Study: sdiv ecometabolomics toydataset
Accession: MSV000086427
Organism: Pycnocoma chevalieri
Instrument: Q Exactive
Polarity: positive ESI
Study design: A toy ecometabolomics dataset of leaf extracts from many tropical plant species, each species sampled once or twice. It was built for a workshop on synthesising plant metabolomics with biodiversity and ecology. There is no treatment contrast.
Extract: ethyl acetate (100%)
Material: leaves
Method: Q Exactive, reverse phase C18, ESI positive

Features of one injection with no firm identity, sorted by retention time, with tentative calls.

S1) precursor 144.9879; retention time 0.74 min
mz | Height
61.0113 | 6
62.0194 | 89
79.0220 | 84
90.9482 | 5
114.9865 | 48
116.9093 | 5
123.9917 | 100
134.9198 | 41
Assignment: Likely inorganic or metal-containing ion. This scan alone may not settle the call.

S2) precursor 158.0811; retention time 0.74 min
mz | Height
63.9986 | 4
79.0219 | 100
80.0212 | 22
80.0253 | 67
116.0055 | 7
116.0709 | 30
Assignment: Likely formula C7H11NO3 ([M+H]+, ion C7H12NO3+). Much of the strong signal is not assigned to this ion.

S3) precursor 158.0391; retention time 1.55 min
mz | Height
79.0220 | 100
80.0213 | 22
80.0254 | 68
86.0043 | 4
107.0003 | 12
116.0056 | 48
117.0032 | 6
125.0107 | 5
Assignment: Ion formula probably C4H13O2S2+. The selected precursor is its M+1 isotope peak.

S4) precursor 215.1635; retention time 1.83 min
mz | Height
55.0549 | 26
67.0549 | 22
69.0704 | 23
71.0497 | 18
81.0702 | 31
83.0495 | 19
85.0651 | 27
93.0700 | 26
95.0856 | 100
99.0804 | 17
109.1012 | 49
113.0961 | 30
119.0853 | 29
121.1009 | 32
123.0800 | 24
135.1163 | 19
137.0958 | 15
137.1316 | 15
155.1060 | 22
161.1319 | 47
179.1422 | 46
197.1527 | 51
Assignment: Likely formula C12H22O3 ([M+H]+, ion C12H23O3+).
Assigned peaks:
  55.0549 C4H7+
  67.0549 C5H7+
  69.0704 C5H9+
  71.0497 C4H7O+
  81.0702 C6H9+
  83.0495 C5H7O+
  85.0651 C5H9O+
  93.0700 C7H9+
  95.0856 C7H11+
  99.0804 C6H11O+
  109.1012 C8H13+
  113.0961 C7H13O+
  119.0853 C9H11+ (loss of C3H12O3)
  121.1009 C9H13+ (loss of C3H10O3)
  135.1163 C10H15+ (loss of C2H8O3)
  137.0958 C9H13O+ (loss of C3H10O2)
  155.1060 C9H15O2+ (loss of C3H8O)
  161.1319 C12H17+ (loss of 3 H2O)

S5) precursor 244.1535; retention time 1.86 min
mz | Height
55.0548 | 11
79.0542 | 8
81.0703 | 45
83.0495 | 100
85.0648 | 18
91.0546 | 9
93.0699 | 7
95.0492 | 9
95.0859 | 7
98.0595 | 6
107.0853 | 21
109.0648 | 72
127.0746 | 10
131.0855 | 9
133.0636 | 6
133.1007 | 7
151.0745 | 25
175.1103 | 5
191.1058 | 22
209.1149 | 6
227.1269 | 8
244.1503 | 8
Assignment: Ion formula probably C12H22NO4+.
Assigned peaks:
  55.0548 C4H7+
  79.0542 C6H7+
  81.0703 C6H9+
  83.0495 C5H7O+
  85.0648 C5H9O+
  91.0546 C7H7+
  93.0699 C7H9+
  95.0492 C6H7O+
  95.0859 C7H11+
  98.0595 C5H8NO+
  107.0853 C8H11+
  109.0648 C7H9O+
  127.0746 C7H11O2+
  131.0855 C10H11+
  133.1007 C10H13+
  227.1269 C12H19O4+ (loss of NH3)

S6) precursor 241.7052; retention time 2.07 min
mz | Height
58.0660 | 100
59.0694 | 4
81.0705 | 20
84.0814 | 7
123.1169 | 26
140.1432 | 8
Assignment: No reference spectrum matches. Formula: undetermined.

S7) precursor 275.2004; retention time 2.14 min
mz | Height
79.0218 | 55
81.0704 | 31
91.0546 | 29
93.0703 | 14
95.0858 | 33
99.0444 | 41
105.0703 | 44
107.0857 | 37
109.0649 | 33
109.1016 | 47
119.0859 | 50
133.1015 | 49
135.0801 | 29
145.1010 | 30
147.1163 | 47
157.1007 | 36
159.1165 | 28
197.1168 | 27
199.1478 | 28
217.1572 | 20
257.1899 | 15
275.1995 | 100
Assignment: Ion formula C18H27O2+; adduct and structure open.
Assigned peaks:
  81.0704 C6H9+
  91.0546 C7H7+
  93.0703 C7H9+
  95.0858 C7H11+
  99.0444 C5H7O2+
  105.0703 C8H9+
  107.0857 C8H11+
  109.0649 C7H9O+
  109.1016 C8H13+
  119.0859 C9H11+
  133.1015 C10H13+
  135.0801 C9H11O+
  145.1010 C11H13+
  147.1163 C11H15+
  157.1007 C12H13+
  159.1165 C12H15+
  199.1478 C15H19+ (loss of C3H8O2)
  257.1899 C18H25O+ (loss of H2O)
  275.1995 precursor

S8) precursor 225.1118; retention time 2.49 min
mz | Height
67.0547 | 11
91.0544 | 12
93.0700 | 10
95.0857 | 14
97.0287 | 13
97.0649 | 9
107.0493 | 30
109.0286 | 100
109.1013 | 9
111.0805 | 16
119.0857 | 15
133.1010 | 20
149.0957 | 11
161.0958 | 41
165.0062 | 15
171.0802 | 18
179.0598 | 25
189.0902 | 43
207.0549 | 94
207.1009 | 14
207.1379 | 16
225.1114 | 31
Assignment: Likely formula C12H16O4 ([M+H]+, ion C12H17O4+).
Structure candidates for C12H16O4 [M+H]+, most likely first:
  7-(2,5-dioxocyclopent-3-en-1-yl)heptanoic acid, O=C(O)CCCCCCC1C(=O)C=CC1=O, p=0.19
  other, p=0.81
Assigned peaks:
  67.0547 C5H7+
  91.0544 C7H7+
  93.0700 C7H9+
  95.0857 C7H11+
  97.0287 C5H5O2+
  97.0649 C6H9O+
  107.0493 C7H7O+
  109.0286 C6H5O2+
  109.1013 C8H13+
  111.0805 C7H11O+
  119.0857 C9H11+
  133.1010 C10H13+ (loss of C2H4O4)
  149.0957 C10H13O+ (loss of C2H4O3)
  161.0958 C11H13O+ (loss of CH2O2 + H2O)
  171.0802 C12H11O+ (loss of 3 H2O)
  207.1009 C12H15O3+ (loss of H2O)
  225.1114 precursor
